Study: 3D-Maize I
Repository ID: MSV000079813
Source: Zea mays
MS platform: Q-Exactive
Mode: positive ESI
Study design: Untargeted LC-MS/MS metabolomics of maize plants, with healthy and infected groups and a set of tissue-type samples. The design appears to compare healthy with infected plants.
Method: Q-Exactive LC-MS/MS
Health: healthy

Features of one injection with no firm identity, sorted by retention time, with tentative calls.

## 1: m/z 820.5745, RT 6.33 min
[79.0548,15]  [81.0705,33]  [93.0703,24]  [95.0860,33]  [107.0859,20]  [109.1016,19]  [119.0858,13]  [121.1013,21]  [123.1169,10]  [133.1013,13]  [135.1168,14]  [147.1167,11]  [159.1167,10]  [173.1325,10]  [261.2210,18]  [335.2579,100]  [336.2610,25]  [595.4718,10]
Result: Fragments with one fitting formula: 135.1168 C10H15+, 121.1013 C9H13+, 109.1016 C8H13+, 107.0859 C8H11+, 95.0860 C7H11+, 93.0703 C7H9+, 81.0705 C6H9+, 79.0548 C6H7+.

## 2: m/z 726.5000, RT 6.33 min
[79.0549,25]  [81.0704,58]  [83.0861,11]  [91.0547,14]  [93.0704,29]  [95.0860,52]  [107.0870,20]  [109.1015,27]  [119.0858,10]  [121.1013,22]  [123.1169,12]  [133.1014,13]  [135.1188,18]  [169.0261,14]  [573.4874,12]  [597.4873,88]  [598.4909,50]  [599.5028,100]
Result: Fragments with one fitting formula: 133.1014 C10H13+, 121.1013 C9H13+, 109.1015 C8H13+, 95.0860 C7H11+, 93.0704 C7H9+, 91.0547 C7H7+, 81.0704 C6H9+, 79.0549 C6H7+.

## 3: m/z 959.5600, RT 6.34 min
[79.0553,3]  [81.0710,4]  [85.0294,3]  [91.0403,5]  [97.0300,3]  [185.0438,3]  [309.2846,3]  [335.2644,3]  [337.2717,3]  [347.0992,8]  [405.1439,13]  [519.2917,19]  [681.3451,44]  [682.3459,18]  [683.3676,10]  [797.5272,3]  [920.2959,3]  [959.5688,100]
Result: Fragments with one fitting formula: 85.0294 C4H5O2+.

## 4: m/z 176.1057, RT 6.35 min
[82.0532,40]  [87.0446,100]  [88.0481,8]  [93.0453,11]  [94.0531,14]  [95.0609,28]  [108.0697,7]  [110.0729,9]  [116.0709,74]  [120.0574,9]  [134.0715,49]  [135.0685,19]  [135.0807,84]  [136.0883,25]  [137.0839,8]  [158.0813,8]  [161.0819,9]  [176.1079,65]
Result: Best ion formula, uncertain: C11H14NO+.

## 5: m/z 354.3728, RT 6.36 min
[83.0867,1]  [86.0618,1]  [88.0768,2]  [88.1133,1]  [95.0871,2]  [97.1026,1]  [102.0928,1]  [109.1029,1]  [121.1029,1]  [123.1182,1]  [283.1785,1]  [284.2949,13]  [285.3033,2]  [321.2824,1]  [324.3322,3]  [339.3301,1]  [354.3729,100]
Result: Fragments: 284.2949 C18H38NO+, 88.1133 C5H14N+, 88.0768 C4H10NO+, 83.0867 C6H11+. Likely amylamine-C18:0, CCCCCCCCCCCCCCCCCC(=O)NCCCCC or a close isomer (C23H47NO, [M+H]+). (p = 0.78).
Structure candidates for C23H47NO [M+H]+, most likely first: N-(3-methylbutyl)octadecanamide, CCCCCCCCCCCCCCCCCC(=O)NCCC(C)C, p=0.11 | amylamine-C18:0, CCCCCCCCCCCCCCCCCC(=O)NCCCCC, p=0.09 | not listed, p=0.80

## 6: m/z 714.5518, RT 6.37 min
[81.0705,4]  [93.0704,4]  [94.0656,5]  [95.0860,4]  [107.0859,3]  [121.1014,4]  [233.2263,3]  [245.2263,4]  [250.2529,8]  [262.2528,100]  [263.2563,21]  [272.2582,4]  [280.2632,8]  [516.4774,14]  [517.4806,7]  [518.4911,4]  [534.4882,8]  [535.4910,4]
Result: Tentatively the lipid HexCer 34:2;O3 (C40H75NO9, [M+H]+). (p = 0.52)

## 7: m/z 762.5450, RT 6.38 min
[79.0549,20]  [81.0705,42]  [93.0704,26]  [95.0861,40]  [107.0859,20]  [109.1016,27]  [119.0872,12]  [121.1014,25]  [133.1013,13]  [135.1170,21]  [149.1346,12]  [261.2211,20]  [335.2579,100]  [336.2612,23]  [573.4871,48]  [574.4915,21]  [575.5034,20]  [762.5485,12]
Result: Fragments with one fitting formula: 135.1170 C10H15+, 121.1014 C9H13+, 109.1016 C8H13+, 107.0859 C8H11+, 95.0861 C7H11+, 93.0704 C7H9+, 81.0705 C6H9+, 79.0549 C6H7+.

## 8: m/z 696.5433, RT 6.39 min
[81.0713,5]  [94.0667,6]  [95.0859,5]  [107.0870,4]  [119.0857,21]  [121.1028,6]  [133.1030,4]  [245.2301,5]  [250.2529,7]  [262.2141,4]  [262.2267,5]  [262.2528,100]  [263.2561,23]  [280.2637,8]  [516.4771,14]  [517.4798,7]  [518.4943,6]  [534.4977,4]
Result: Tentatively the lipid HexCer 34:3;O2 (C40H73NO8, [M+H]+). (p = 0.54)

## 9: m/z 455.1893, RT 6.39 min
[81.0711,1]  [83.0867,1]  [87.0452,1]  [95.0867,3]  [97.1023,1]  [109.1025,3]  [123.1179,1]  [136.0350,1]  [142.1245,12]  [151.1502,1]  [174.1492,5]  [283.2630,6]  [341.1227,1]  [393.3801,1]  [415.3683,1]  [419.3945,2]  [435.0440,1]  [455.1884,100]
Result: Composition C20H32NaO10+; not identified further. This ion alone may not settle the call.

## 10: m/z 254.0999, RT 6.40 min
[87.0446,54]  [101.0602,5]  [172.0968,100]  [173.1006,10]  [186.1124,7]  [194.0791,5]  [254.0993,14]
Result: Tentatively 2-[acetyl(2-acetyloxyethyl)amino]ethyl acetate, CC(=O)OCCN(CCOC(C)=O)C(C)=O (C10H17NO5, [M+Na]+). Likely class: Carboxylic acids and derivatives. (p = 0.65).
Structure candidates for C10H17NO5 [M+Na]+, most likely first: 2-[acetyl(2-acetyloxyethyl)amino]ethyl acetate, CC(=O)OCCN(CCOC(C)=O)C(C)=O, p=0.65 | not listed, p=0.35

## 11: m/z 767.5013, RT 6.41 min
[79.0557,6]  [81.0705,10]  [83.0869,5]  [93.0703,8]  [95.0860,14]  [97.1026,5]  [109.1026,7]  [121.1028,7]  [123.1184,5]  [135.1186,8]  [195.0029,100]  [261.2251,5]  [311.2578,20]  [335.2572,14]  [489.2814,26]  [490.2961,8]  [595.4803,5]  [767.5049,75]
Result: Fragments with one fitting formula: 95.0860 C7H11+, 93.0703 C7H9+, 81.0705 C6H9+.

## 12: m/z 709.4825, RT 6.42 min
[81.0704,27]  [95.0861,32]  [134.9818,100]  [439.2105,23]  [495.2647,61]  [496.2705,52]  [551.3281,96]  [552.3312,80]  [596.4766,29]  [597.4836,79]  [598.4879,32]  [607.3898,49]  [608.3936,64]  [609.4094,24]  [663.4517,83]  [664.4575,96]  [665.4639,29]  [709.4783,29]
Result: Fragment formulas: 134.9818 CH5NaO4P+, 95.0861 C7H11+, 81.0704 C6H9+. Best ion formula, uncertain: C38H71NaO8P+. Some main peaks are unassigned, so the spectrum may be mixed.

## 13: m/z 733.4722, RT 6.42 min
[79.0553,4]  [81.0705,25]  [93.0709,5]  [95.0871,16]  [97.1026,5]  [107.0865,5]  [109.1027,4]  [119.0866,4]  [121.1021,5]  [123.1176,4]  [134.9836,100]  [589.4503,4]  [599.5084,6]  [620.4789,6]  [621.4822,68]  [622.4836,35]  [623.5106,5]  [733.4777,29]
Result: Fragments with one fitting formula: 107.0865 C8H11+, 81.0705 C6H9+.

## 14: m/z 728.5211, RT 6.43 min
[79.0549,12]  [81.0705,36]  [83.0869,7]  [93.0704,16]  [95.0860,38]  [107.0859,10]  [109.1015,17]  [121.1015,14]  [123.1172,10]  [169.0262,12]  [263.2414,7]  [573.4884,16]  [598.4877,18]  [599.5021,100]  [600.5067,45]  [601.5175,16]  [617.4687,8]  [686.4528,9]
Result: Best ion formula, uncertain: C40H75NO8P+. (p = 0.85)

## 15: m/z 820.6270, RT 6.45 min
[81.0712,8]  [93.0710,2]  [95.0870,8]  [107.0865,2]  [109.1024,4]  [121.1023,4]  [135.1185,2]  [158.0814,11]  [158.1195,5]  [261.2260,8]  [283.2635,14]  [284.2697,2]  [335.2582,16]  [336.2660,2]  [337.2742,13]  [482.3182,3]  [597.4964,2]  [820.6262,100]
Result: Fragments with one fitting formula: 158.0814 C7H12NO3+, 107.0865 C8H11+.

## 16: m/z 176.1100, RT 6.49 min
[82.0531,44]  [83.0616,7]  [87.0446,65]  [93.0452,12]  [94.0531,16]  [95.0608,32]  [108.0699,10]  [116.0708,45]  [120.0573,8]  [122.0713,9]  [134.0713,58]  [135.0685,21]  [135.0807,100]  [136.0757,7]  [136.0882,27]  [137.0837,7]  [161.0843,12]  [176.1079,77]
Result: Fragments: 136.0757 C8H10NO+, 135.0807 C9H11O+. Best ion formula, uncertain: C11H14NO+.

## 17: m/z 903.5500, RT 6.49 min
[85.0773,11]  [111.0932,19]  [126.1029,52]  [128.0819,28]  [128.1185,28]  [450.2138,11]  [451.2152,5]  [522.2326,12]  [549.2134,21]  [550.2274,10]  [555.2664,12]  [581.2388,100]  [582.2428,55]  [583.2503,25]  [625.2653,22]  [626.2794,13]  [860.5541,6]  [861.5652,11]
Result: Fragments with one fitting formula: 128.1185 C6H14N3+, 128.0819 C5H10N3O+, 126.1029 C6H12N3+.

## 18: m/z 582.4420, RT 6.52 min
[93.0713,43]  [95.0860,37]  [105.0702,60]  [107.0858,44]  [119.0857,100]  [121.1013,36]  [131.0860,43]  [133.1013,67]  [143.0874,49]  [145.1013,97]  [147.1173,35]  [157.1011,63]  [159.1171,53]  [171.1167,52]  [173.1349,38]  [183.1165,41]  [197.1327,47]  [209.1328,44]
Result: Fragments with one fitting formula: 171.1167 C13H15+, 159.1171 C12H15+, 157.1011 C12H13+, 145.1013 C11H13+, 133.1013 C10H13+, 119.0857 C9H11+, 107.0858 C8H11+, 105.0702 C8H9+.

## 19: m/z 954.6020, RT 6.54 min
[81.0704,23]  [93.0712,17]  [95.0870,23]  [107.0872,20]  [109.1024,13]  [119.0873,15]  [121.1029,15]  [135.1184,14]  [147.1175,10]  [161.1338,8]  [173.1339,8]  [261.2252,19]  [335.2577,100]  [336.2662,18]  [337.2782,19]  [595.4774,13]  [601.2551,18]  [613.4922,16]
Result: Fragments with one fitting formula: 147.1175 C11H15+, 81.0704 C6H9+.

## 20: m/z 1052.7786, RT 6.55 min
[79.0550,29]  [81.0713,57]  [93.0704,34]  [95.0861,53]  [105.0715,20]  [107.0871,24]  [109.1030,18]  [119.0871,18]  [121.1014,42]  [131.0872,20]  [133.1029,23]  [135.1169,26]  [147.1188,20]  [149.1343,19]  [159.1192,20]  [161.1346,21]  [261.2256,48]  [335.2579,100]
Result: Fragments with one fitting formula: 135.1169 C10H15+, 121.1014 C9H13+, 95.0861 C7H11+, 93.0704 C7H9+, 79.0550 C6H7+.

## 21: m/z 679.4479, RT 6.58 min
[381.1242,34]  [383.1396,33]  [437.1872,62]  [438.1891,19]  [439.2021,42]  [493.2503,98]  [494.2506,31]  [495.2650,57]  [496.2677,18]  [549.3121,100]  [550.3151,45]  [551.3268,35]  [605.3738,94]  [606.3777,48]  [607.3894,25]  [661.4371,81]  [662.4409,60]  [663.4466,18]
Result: Best ion formula, uncertain: C42H64O5P+. A better scan would help confirm this.

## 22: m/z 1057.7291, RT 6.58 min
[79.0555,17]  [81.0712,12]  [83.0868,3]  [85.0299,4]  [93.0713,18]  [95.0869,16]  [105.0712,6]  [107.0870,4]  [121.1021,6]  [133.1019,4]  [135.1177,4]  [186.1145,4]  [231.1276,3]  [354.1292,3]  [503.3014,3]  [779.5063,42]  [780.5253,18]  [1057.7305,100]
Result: Fragments with one fitting formula: 135.1177 C10H15+, 133.1019 C10H13+, 121.1021 C9H13+.

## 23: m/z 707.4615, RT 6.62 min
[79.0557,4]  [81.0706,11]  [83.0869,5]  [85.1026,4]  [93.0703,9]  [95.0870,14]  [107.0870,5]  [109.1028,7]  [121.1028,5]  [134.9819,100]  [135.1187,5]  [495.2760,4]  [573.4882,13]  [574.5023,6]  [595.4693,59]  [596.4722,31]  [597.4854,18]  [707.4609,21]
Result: Best ion formula, uncertain: C38H69NaO8P+. A better scan would help confirm this. (p = 0.78).
Structure candidates for C38H69O8P [M+Na]+, most likely first: CCC=CCC=CCC=CCCCCCCCC(=O)OC(COC(=O)CCCCCCCCCCCCCCC)COP(=O)(O)OC, p=0.12 | CCCC=CCC=CCCCCCCCC(=O)OC(COC(=O)CCCCCCCC=CCCCCCCCC)COP(=O)(O)OC, p=0.04 | CCC=CCC=CCC=CCCCCCCCCCC(=O)OC(COC(=O)CCCCCCCCCCCCC)COP(=O)(O)OC, p=0.04 | not listed, p=0.80

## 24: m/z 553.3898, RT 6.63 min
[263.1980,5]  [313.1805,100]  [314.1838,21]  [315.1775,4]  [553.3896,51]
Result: C30H58NaO5S+; most likely C30H58O5S as [M+Na]+. No structure assigned. (p = 0.71).
Structure candidates for C30H58O5S [M+Na]+, most likely first: Didodecyl 3,3'-sulphinylbispropionate, CCCCCCCCCCCCOC(=O)CC[S+]([O-])CCC(=O)OCCCCCCCCCCCC, p=0.37 | not listed, p=0.63

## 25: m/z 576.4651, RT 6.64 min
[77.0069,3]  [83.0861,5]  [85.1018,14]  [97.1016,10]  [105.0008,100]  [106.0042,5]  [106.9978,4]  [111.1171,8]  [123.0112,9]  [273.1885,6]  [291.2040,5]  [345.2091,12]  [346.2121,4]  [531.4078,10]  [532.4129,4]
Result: C32H66NO5S+; most likely C32H62O5S as [M+NH4]+. No structure assigned. Likely class: Carboxylic acids and derivatives. (p = 0.81).
Structure candidates for C32H62O5S [M+NH4]+, most likely first: CCCCCCCCCCCCCCOC(=O)CCS(=O)CCC(=O)OCCCCCCCCCCCC (in silico), p=0.19 | not listed, p=0.81
